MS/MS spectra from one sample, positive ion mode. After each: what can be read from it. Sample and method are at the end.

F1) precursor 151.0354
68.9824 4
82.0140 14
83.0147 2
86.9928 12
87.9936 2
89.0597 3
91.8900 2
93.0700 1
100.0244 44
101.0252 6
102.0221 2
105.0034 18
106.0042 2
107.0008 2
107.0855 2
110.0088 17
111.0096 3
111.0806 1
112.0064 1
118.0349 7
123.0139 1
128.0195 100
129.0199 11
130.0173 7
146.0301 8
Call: Probably not a sample metabolite as such: magnesium adduct ion, MgC5H7N2O2+. Estimated probability 0.79. It comes off at 2.5 min.

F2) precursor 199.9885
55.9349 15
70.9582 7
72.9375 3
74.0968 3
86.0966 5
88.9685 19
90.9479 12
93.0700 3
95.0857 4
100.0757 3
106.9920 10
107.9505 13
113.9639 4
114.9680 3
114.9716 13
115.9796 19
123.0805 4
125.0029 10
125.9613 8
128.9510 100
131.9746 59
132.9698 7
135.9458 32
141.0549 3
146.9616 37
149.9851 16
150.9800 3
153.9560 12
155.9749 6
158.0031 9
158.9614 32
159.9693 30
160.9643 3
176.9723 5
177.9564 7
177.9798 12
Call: Reads as inorganic or metal-containing ion. Estimated probability 0.80. It comes off at 2.3 min.

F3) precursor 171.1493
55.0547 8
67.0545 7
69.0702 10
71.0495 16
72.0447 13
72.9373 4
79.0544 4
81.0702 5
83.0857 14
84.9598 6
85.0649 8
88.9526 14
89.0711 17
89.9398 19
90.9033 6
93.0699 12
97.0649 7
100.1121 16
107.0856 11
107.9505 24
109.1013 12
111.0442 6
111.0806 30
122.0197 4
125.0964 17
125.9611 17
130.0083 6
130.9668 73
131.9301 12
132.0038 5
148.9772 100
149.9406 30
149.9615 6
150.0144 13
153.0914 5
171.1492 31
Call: Tentative composition C9H19N2O+. Much of the strong signal is not assigned to this ion. It comes off at 2.3 min.

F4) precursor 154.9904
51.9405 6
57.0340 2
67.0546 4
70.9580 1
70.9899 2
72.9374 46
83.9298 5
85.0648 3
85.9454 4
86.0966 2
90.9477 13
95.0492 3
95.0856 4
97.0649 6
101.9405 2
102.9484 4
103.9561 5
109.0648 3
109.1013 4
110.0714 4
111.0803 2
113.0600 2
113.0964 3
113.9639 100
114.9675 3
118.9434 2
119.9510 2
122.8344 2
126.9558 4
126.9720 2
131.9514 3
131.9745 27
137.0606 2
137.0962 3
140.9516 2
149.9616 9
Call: Reads as inorganic or metal-containing ion. Estimated probability 0.80. It comes off at 2.4 min.

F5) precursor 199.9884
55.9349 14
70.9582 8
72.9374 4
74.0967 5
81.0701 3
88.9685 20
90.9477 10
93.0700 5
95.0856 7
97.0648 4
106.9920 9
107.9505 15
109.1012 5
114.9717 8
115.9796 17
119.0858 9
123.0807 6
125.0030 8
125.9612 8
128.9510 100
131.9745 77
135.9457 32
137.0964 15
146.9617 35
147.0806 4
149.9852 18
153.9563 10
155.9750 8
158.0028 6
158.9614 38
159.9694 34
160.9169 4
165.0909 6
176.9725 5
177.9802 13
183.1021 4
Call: Reads as inorganic or metal-containing ion. Estimated probability 0.80. It comes off at 2.4 min.

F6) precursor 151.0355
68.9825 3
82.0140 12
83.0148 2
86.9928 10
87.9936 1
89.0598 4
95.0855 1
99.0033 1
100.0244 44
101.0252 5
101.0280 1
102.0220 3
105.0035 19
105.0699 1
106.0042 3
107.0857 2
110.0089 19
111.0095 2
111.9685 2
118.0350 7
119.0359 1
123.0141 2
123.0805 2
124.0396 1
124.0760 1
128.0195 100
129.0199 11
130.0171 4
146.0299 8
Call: Probably not a sample metabolite as such: magnesium adduct ion, MgC5H7N2O2+. Estimated probability 0.79. It comes off at 2.2 min.

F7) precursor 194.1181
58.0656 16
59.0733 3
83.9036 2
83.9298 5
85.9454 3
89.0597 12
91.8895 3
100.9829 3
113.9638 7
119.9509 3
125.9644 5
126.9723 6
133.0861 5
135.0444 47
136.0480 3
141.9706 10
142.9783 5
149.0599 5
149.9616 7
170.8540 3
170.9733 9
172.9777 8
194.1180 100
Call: Tentative composition C11H16NO2+. Estimated probability 0.66. It comes off at 2.4 min.
Candidates for C11H16NO2 [M]+, with the chance of each: (3-carboxyphenyl)methyl-trimethylazanium, C[N+](C)(C)Cc1cccc(C(=O)O)c1, p=0.47; (4-carboxyphenyl)methyl-trimethylazanium, C[N+](C)(C)Cc1ccc(C(=O)O)cc1, p=0.05; other, p=0.48
Annotated peaks: 58.0656: C3H8N+; 135.0444: C8H7O2+ (loss of C3H9N); 149.0599: C9H9O2+ (loss of C2H7N); 194.1180: C11H16NO2+ precursor

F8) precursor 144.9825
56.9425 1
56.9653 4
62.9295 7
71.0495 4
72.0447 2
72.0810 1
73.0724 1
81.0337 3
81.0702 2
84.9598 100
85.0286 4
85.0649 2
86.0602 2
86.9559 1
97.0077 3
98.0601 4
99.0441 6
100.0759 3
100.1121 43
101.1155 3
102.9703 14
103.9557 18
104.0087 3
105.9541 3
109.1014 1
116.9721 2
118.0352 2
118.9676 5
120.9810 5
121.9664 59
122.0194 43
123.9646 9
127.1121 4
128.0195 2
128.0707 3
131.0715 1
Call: Reads as inorganic or metal-containing ion. Estimated probability 0.80. It comes off at 2.4 min.

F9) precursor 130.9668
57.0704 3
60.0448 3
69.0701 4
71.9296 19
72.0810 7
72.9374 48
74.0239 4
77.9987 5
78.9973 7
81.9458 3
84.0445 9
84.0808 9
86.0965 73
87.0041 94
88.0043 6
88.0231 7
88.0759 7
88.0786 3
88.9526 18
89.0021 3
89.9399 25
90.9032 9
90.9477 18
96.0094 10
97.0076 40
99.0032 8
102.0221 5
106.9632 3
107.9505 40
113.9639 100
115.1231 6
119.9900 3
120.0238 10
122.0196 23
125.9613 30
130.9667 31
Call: Probably not a sample metabolite as such: iron adduct ion, FeC2H5NO2+. Estimated probability 0.97. It comes off at 2.5 min.

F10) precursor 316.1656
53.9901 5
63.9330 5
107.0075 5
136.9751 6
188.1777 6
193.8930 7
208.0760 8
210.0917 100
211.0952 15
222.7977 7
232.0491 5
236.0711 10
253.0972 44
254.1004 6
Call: Tentative formulas, best first: C17H22N3O3+, score 0.60. Top candidate: [M+H]+ of C17H21N3O3. Under C17H22N3O3+: fragments: 253.0972 C15H13N2O2+, 210.0917 C14H12NO+, 208.0760 C14H10NO+. It comes off at 2.5 min.

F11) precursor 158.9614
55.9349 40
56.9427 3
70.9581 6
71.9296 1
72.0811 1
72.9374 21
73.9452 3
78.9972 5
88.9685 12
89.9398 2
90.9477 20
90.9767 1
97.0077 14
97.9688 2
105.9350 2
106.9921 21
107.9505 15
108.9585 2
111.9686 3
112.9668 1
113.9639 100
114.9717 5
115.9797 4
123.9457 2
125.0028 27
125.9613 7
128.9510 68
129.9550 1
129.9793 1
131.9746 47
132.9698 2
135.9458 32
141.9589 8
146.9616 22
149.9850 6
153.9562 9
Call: Reads as inorganic or metal-containing ion. Estimated probability 0.80. It comes off at 2.3 min.

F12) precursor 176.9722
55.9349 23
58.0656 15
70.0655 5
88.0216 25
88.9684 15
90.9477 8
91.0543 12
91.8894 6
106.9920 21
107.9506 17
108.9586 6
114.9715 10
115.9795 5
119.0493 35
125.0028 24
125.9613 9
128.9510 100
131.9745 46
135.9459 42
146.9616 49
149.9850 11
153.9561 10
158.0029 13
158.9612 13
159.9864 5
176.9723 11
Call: Reads as inorganic or metal-containing ion. Estimated probability 0.80. It comes off at 2.2 min.

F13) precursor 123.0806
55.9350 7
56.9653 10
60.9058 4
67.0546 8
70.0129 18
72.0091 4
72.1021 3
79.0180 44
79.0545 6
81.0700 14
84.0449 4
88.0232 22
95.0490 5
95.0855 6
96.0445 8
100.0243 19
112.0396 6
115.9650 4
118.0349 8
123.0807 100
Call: C8H11O+; most likely C8H10O as [M+H]+. No structure assigned. It comes off at 2.4 min.

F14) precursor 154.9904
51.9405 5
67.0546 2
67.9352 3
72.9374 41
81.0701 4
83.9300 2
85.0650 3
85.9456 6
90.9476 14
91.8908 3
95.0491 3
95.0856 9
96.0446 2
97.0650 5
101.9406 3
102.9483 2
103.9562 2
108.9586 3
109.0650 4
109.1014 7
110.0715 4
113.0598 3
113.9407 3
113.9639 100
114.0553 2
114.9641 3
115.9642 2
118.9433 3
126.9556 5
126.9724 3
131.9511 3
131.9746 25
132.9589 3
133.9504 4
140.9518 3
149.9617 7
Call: Reads as inorganic or metal-containing ion. Estimated probability 0.80. It comes off at 2.2 min.

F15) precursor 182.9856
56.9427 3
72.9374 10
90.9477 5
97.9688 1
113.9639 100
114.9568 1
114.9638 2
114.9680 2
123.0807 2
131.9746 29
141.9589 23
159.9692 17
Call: Reads as inorganic or metal-containing ion. Estimated probability 0.80. It comes off at 2.6 min.

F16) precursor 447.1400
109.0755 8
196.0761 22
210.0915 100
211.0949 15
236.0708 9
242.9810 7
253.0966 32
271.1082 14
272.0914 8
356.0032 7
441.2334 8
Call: C21H23N2O9+; most likely C21H22N2O9 as [M+H]+. No structure assigned. Likely class: Benzazepines. Estimated probability 0.78. It comes off at 2.5 min.
Candidates for C21H22N2O9 [M+H]+, with the chance of each: NC(=O)N1c2ccccc2C(O)C(OC2OC(C(=O)O)C(O)C(O)C2O)c2ccccc21, p=0.50; other, p=0.50
Annotated peaks: 109.0755: C6H9N2+; 196.0761: C13H10NO+; 210.0915: C14H12NO+; 236.0708: C15H10NO2+; 253.0966: C15H13N2O2+; 271.1082: C15H15N2O3+; 272.0914: C15H14NO4+

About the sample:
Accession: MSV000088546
